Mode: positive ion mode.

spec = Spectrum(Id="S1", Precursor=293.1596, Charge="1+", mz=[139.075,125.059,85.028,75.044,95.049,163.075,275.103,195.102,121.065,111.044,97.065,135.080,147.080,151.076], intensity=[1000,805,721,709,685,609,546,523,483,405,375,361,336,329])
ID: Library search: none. Formula candidates: C13H25O7+, score 0.86. The first would be C13H24O7 as [M+H]+. Assuming C13H25O7+: assigned ions: 195.102 C11H15O3+, 163.075 C10H11O2+, 151.076 C9H11O2+, 147.080 C10H11O+, 139.075 C8H11O2+, 135.080 C9H11O+, 125.059 C7H9O2+, 121.065 C8H9O+, 111.044 C6H7O2+, 97.065 C6H9O+, 95.049 C6H7O+, 85.028 C4H5O2+, 75.044 C3H7O2+. Observed at 1.4 min.

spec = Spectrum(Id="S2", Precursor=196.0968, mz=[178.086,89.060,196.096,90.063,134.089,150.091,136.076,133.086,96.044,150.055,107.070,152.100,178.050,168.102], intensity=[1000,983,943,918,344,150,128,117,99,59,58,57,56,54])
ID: Ion C10H14NO3+, likely [M+H]+ of C10H13NO3; structure open. Observed at 1.8 min.
Fragment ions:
89.060: C4H9O2+
96.044: C5H6NO+
107.070: C4H11O3+
136.076: C8H10NO+
150.055: C8H8NO2+
150.091: C9H12NO+
168.102: C9H14NO2+
178.086: C10H12NO2+
196.096: C10H14NO3+ precursor

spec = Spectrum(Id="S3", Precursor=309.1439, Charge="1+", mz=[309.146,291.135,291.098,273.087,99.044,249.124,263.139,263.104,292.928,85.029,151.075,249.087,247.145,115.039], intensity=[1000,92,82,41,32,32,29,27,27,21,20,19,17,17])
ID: Ion C15H21N2O5+, likely [M+H]+ of C15H20N2O5; structure open. A better scan would help confirm this. Observed at 1.2 min.
Fragment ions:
85.029: C4H5O2+
99.044: C5H7O2+
115.039: C5H7O3+
151.075: C9H11O2+
247.145: C14H19N2O2+
249.087: C12H13N2O4+
249.124: C13H17N2O3+
263.139: C14H19N2O3+
309.146: C15H21N2O5+ precursor

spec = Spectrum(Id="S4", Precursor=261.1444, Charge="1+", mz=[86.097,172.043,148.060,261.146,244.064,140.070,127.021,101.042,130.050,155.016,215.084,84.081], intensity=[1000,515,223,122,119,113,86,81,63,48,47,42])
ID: [M+H]+ of C11H20N2O5; a weak lead is Isoleucylglutamate, CCC(C)C(N)C(=O)NC(CCC(=O)O)C(=O)O or something close to it. Observed at 1.0 min.
Fragment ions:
84.081: C5H10N+
86.097: C5H12N+
130.050: C5H8NO3+
140.070: C7H10NO2+
148.060: C5H10NO4+
261.146: C11H21N2O5+ precursor

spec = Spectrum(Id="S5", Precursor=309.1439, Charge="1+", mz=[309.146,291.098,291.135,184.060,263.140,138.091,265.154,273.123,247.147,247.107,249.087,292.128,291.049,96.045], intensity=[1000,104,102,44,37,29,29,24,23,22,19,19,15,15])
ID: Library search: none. Formula: undetermined. Mass differences fit 2 H2O to 273.123, CO2 to 265.154. Fragments with one fitting formula: 138.091 C8H12NO+, 96.045 C5H6NO+. Observed at 1.9 min.

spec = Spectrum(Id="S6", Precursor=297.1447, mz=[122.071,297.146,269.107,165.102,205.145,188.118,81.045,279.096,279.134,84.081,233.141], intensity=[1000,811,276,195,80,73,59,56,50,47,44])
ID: Tentative composition C15H17N6O+. Observed at 1.2 min.
Fragment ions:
81.045: C4H5N2+
84.081: C5H10N+
122.071: C6H8N3+
165.102: C9H13N2O+
188.118: C11H14N3+
297.146: C15H17N6O+ precursor

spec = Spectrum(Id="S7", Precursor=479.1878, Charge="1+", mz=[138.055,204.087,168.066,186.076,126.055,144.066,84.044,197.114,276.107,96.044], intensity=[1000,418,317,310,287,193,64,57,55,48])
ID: [M+H-H2O]+ of C19H32N2O13; probably (NAG)(NAM)-None, CC(=O)NC1C(OC2C(CO)OC(O)C(NC(C)=O)C2OC(C)C(=O)O)OC(CO)C(O)C1O or a near isomer. Likely class: Organooxygen compounds. Observed at 1.7 min.
Candidates, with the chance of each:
(NAG)(NAM)-None, CC(=O)NC1C(OC2C(CO)OC(O)C(NC(C)=O)C2OC(C)C(=O)O)OC(CO)C(O)C1O as [M+H-H2O]+: 48%
(NAG)(anNAM)-None, CC(=O)NC1C(OC2C3COC(O3)C(NC(C)=O)C2OC(C)C(=O)O)OC(CO)C(O)C1O as [M+H]+: 7%
beta-MurNAc-(1->4)-GlcpNAc, CC(=O)NC1C(O)OC(CO)C(OC2OC(CO)C(O)C(OC(C)C(=O)O)C2NC(C)=O)C1O as [M+H-H2O]+: 7%
CC(=O)NC1C(OC(=O)C(C)OC2C(O)C(CO)OC(O)C2NC(C)=O)OC(CO)C(O)C1O as [M+H-H2O]+: 3%
other: 35%
Fragment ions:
84.044: C4H6NO+
96.044: C5H6NO+
126.055: C6H8NO2+
138.055: C7H8NO2+
144.066: C6H10NO3+
168.066: C8H10NO3+
186.076: C8H12NO4+
204.087: C8H14NO5+
276.107: C11H18NO7+

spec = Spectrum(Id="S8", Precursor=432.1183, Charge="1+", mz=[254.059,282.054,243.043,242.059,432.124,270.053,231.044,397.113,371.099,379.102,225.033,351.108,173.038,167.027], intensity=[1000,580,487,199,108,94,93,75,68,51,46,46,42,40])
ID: Reads as iron adduct ion (FeC16H28N2O8+). Observed at 1.6 min.

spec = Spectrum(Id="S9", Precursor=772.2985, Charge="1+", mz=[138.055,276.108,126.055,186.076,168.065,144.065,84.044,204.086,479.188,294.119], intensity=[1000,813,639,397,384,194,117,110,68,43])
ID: Ion C30H50N3O20+, likely [M+H]+ of C30H49N3O20; structure open. Likely class: Organooxygen compounds. Observed at 1.6 min.
Candidates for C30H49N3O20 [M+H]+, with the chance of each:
CC(=O)NC1C(OC2C(CO)OC(O)C(NC(C)=O)C2OC(C)C(=O)O)OC(CO)C(OC2OC(CO)C(O)C(OC(C)C(=O)O)C2NC(C)=O)C1O: 47%
CC(=O)NC1C(OC2C(CO)OC(OC3C(CO)OC(O)C(NC(C)=O)C3OC(C)C(=O)O)C(NC(C)=O)C2OC(C)C(=O)O)OC(CO)C(O)C1O (in silico): 4%
other: 49%
Fragment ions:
84.044: C4H6NO+
126.055: C6H8NO2+
138.055: C7H8NO2+
144.065: C6H10NO3+
168.065: C8H10NO3+
186.076: C8H12NO4+
204.086: C8H14NO5+
276.108: C11H18NO7+
294.119: C11H20NO8+
479.188: C19H31N2O12+

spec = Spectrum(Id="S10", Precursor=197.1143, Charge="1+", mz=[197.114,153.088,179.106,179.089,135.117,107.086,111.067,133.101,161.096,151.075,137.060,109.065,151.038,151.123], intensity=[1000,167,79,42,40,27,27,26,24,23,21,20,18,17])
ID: Tentative composition C7H13N6O+. This spectrum alone may not be enough to confirm it. Observed at 2.0 min.

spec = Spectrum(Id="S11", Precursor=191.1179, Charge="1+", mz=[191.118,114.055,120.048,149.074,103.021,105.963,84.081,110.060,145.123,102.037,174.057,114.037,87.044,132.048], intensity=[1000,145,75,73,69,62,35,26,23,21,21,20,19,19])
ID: Tentative composition C11H15N2O+. Another ion of the same compound would help confirm this. Observed at 1.3 min.

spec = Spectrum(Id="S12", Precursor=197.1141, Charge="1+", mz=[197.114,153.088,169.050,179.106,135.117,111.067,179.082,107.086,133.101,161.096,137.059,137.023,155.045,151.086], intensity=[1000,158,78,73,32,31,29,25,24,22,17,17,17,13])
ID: Tentative composition C7H13N6O+. A better scan would help confirm this. Observed at 1.1 min.

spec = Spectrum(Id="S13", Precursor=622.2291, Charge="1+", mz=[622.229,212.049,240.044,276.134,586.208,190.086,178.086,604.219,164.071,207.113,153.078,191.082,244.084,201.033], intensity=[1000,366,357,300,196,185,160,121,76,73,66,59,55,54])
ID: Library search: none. Formula: undetermined. Mass differences fit H2O to 604.219, 2 H2O to 586.208. Observed at 2.0 min.

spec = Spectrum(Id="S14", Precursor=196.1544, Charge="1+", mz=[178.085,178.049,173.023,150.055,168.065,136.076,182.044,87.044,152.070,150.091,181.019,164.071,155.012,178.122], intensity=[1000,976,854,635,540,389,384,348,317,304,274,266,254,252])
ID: Tentative composition C8H22NO4+. A better scan would help confirm this. Observed at 1.1 min.

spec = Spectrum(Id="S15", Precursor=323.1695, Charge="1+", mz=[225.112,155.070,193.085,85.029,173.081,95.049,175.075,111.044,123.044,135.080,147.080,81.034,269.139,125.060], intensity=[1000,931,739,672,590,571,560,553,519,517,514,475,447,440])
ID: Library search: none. Formula: undetermined. Mass differences fit 3 H2O to 269.139. Fragments with one fitting formula: 173.081 C8H13O4+, 135.080 C9H11O+, 125.060 C7H9O2+, 123.044 C7H7O2+, 111.044 C6H7O2+, 95.049 C6H7O+, 85.029 C4H5O2+, 81.034 C5H5O+. Observed at 1.3 min.

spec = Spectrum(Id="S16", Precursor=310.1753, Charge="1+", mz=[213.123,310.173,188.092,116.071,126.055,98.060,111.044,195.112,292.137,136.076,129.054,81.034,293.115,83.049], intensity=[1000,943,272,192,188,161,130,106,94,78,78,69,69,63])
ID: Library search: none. Formula candidates: C15H24N3O4+, score 0.64. The first would be C15H23N3O4 as [M+H]+. Assuming C15H24N3O4+: assigned ions: 213.123 C10H17N2O3+, 195.112 C10H15N2O2+, 188.092 C8H14NO4+, 136.076 C8H10NO+, 129.054 C6H9O3+, 126.055 C6H8NO2+, 116.071 C5H10NO2+, 111.044 C6H7O2+, 98.060 C5H8NO+, 83.049 C5H7O+, 81.034 C5H5O+. Observed at 1.2 min.

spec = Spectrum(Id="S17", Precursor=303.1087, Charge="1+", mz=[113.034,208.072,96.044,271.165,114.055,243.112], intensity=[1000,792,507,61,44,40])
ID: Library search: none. Formula candidates: C14H15N4O4+, score 0.66. The first would be C14H14N4O4 as [M+H]+. Assuming C14H15N4O4+: fragments: 208.072 C9H10N3O3+, 114.055 C5H8NO2+, 113.034 C4H5N2O2+, 96.044 C5H6NO+. Observed at 1.8 min.

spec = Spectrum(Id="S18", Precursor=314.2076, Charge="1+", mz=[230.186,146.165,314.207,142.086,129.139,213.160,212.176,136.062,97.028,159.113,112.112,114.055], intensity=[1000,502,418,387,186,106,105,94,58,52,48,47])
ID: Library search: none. Formula candidates: C15H28N3O4+, score 0.52. The first would be C15H27N3O4 as [M+H]+. Assuming C15H28N3O4+: fragments: 230.186 C11H24N3O2+, 213.160 C11H21N2O2+, 212.176 C11H22N3O+, 159.113 C7H15N2O2+, 146.165 C7H20N3+, 142.086 C7H12NO2+, 129.139 C7H17N2+, 114.055 C5H8NO2+, 112.112 C7H14N+, 97.028 C5H5O2+. Observed at 1.2 min.

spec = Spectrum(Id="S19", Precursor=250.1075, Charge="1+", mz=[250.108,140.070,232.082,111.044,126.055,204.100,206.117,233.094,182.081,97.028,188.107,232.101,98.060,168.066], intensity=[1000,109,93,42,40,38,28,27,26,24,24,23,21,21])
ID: Tentative composition C13H16NO4+. Observed at 1.0 min.
Fragment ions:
97.028: C5H5O2+
98.060: C5H8NO+
111.044: C6H7O2+
126.055: C6H8NO2+
140.070: C7H10NO2+
168.066: C8H10NO3+
182.081: C9H12NO3+
188.107: C12H14NO+
206.117: C12H16NO2+
250.108: C13H16NO4+ precursor

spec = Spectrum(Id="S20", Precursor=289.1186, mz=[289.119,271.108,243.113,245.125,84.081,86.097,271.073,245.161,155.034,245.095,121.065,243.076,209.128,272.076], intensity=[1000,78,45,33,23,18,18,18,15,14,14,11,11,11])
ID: Ion C15H17N2O4+, likely [M+H]+ of C15H16N2O4; structure open. Observed at 1.9 min.
Candidates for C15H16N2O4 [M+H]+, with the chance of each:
Apaziquone, Cn1c(C=CCO)c(CO)c2c1C(=O)C=C(N1CC1)C2=O: 24%
other: 76%
Fragment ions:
84.081: C5H10N+
86.097: C5H12N+
121.065: C8H9O+
155.034: C7H7O4+
243.076: C13H11N2O3+
243.113: C14H15N2O2+
271.108: C15H15N2O3+
289.119: C15H17N2O4+ precursor

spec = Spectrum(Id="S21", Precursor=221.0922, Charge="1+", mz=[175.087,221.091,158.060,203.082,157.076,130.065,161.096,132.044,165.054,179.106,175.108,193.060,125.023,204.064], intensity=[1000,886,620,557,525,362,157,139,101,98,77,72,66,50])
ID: [M+H]+ of C11H12N2O3; best candidate, uncertain: Oxindolylalanine, NC(CC1C(=O)Nc2ccccc21)C(=O)O. Observed at 1.1 min.
Candidates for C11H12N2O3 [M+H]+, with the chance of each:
Oxindolylalanine, NC(CC1C(=O)Nc2ccccc21)C(=O)O: 60%
O=C(O)C1CC2c3ccccc3NOC2N1: 4%
2-(3-amino-2-oxo-3,4-dihydro-1H-quinolin-4-yl)acetic acid, NC1C(=O)Nc2ccccc2C1CC(=O)O: 4%
O=C(O)C1CC2(O)c3ccccc3NC2N1: 3%
other: 29%
Fragment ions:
125.023: C6H5O3+
130.065: C9H8N+
132.044: C8H6NO+
157.076: C10H9N2+
158.060: C10H8NO+
165.054: C9H9O3+
175.087: C10H11N2O+
193.060: C9H9N2O3+
203.082: C11H11N2O2+
221.091: C11H13N2O3+ precursor

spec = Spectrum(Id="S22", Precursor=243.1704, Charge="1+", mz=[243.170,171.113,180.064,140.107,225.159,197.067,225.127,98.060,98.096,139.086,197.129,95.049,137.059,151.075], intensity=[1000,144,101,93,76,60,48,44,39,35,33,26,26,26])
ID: The ion is C12H23N2O3+. A better scan would help confirm this. Observed at 1.2 min.
Fragment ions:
95.049: C6H7O+
98.060: C5H8NO+
98.096: C6H12N+
139.086: C7H11N2O+
140.107: C8H14NO+
151.075: C9H11O2+
171.113: C8H15N2O2+
197.129: C10H17N2O2+
225.159: C12H21N2O2+
243.170: C12H23N2O3+ precursor

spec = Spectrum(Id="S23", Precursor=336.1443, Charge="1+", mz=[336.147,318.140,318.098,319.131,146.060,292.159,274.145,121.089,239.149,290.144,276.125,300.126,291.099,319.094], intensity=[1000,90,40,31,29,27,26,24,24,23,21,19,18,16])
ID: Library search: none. Formula: undetermined. Observed at 1.9 min.

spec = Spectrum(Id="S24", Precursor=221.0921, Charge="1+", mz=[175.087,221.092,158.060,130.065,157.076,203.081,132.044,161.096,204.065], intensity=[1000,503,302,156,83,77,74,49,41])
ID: [M+H]+ of C11H12N2O3; best candidate, uncertain: Oxindolylalanine, NC(CC1C(=O)Nc2ccccc21)C(=O)O. Observed at 1.8 min.
Candidates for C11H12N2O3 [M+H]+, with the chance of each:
Oxindolylalanine, NC(CC1C(=O)Nc2ccccc21)C(=O)O: 63%
O=C(O)C1CC2c3ccccc3NOC2N1: 4%
2-(3-amino-2-oxo-3,4-dihydro-1H-quinolin-4-yl)acetic acid, NC1C(=O)Nc2ccccc2C1CC(=O)O: 4%
O=C(O)C1CC2(O)c3ccccc3NC2N1: 3%
other: 26%
Fragment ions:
130.065: C9H8N+
132.044: C8H6NO+
157.076: C10H9N2+
158.060: C10H8NO+
175.087: C10H11N2O+
203.081: C11H11N2O2+
204.065: C11H10NO3+
221.092: C11H13N2O3+ precursor

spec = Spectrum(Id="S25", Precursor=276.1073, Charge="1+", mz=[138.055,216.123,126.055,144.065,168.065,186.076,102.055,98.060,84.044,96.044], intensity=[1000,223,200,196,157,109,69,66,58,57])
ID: [M+H-H2O]+ of C11H19NO8, probably N-Acetylmuramic Acid, CC(=O)NC1C(O)OC(CO)C(O)C1OC(C)C(=O)O. Observed at 1.3 min.
Candidates, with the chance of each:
N-Acetylmuramic Acid, CC(=O)NC1C(O)OC(CO)C(O)C1OC(C)C(=O)O as [M+H-H2O]+: 75%
CC(O)=NC1C2OCC(O2)C(O)C1OC(C)C(=O)O as [M+H]+: 13%
other: 12%
Fragment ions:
84.044: C4H6NO+
96.044: C5H6NO+
98.060: C5H8NO+
102.055: C4H8NO2+
126.055: C6H8NO2+
138.055: C7H8NO2+
144.065: C6H10NO3+
168.065: C8H10NO3+
186.076: C8H12NO4+

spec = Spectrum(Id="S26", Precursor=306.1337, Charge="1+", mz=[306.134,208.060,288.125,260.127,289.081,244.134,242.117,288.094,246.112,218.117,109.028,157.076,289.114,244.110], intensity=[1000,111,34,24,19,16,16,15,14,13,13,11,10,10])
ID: Ion C16H20NO5+, likely [M+H]+ of C16H19NO5; structure open. Observed at 1.6 min.
Candidates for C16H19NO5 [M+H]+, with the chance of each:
CCCCC1(O)CC(=O)OCc2c1cc1n(c2=O)CCC1=O: 17%
other: 83%
Fragment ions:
109.028: C6H5O2+
208.060: C10H10NO4+
218.117: C13H16NO2+
242.117: C15H16NO2+
244.134: C15H18NO2+
246.112: C14H16NO3+
306.134: C16H20NO5+ precursor

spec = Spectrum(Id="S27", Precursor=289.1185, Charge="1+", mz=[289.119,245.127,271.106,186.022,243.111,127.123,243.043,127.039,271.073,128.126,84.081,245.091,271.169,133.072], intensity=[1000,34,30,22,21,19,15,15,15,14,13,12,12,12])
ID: Ion C15H17N2O4+, likely [M+H]+ of C15H16N2O4; structure open. Observed at 1.4 min.

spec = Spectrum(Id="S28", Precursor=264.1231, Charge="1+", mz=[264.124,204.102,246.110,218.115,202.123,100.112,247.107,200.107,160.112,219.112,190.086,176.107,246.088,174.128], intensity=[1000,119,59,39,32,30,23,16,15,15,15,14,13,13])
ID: Ion C14H18NO4+, likely [M+H]+ of C14H17NO4; structure open. Observed at 1.9 min.
Fragment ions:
100.112: C6H14N+
160.112: C11H14N+
174.128: C12H16N+
176.107: C11H14NO+
190.086: C11H12NO2+
200.107: C13H14NO+
202.123: C13H16NO+
204.102: C12H14NO2+
246.088: C14H14O4+•
264.124: C14H18NO4+ precursor

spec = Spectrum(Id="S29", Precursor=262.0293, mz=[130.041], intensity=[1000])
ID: [M+H]+ of C8H8FN3O4S; best candidate, uncertain: Emtricitabine carboxylic acid, Nc1nc(=O)n(C2CSC(C(=O)O)O2)cc1F. Observed at 1.2 min.
Candidates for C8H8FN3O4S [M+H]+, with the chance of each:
Emtricitabine carboxylic acid, Nc1nc(=O)n(C2CSC(C(=O)O)O2)cc1F: 57%
other: 43%
Fragment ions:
130.041: C4H5FN3O+

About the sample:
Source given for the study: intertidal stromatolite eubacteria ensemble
Acquired on: Q Exactive
Material: pool water (dissolved organic matter)
Site: S10
Setting: stromatolite barrage pool
Method: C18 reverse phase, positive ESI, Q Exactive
Extract: methanol (100%)
Study: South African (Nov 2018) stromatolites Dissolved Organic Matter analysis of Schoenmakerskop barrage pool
